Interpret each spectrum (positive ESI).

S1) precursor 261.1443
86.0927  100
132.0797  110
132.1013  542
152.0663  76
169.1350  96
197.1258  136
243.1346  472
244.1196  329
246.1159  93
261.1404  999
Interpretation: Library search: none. Formula: undetermined. Mass differences fit H2O to 243.1346, C5H7NO3 to 132.1013. Retention 48 s.

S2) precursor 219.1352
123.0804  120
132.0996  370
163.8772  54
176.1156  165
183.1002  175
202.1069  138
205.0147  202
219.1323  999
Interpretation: Ion formula C9H19N2O4+; adduct and structure open. A better scan would help confirm this. Retention 48 s.

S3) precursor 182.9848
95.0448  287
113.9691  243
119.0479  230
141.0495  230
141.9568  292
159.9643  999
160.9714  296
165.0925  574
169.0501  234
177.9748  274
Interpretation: Reads as inorganic or metal-containing ion. A better scan would help confirm this. Confidence 0.78. Retention 50 s.

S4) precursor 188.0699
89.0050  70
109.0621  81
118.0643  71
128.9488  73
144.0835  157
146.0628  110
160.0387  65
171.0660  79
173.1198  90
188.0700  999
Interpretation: Tentative composition C11H10NO2+. Retention 51 s.

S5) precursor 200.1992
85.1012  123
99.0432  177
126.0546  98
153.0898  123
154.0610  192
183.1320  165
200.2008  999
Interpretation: Tentative composition C12H26NO+. A better scan would help confirm this. Retention 58 s.

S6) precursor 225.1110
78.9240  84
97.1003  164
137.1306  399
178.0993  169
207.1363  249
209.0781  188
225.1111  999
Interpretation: Tentative composition C10H18NaO4+. A better scan would help confirm this. Confidence 0.71. Retention 68 s.
Ranked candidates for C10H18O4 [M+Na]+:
ethyl 6-acetyloxyhexanoate, CCOC(=O)CCCCCOC(C)=O, p=0.04
Ethyl 3-acetoxyhexanoate, CCCC(CC(=O)OCC)OC(C)=O, p=0.03
5-acetyloxyhexan-2-yl acetate, CC(=O)OC(C)CCC(C)OC(C)=O, p=0.03
something else, p=0.90
Annotated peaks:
97.1003 C7H13+
209.0781 C9H14NaO4+
225.1111 C10H18NaO4+ (precursor)

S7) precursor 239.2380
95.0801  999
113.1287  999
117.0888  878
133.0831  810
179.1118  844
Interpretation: Tentative composition C16H31O+. A better scan would help confirm this. Retention 69 s.

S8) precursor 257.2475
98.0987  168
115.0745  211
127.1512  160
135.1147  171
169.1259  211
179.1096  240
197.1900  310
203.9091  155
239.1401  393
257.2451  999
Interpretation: Tentative composition C16H33O2+. A better scan would help confirm this. Some main peaks are unassigned, so the spectrum may be mixed. Retention 74 s.

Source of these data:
Sample origin: Homo sapiens
Instrument: maXis
Preparation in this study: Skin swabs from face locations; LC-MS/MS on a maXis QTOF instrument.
Time: day 14, 24 hours after use
Treatment: Colgate facial cleanser
Material: facial skin swab
Title: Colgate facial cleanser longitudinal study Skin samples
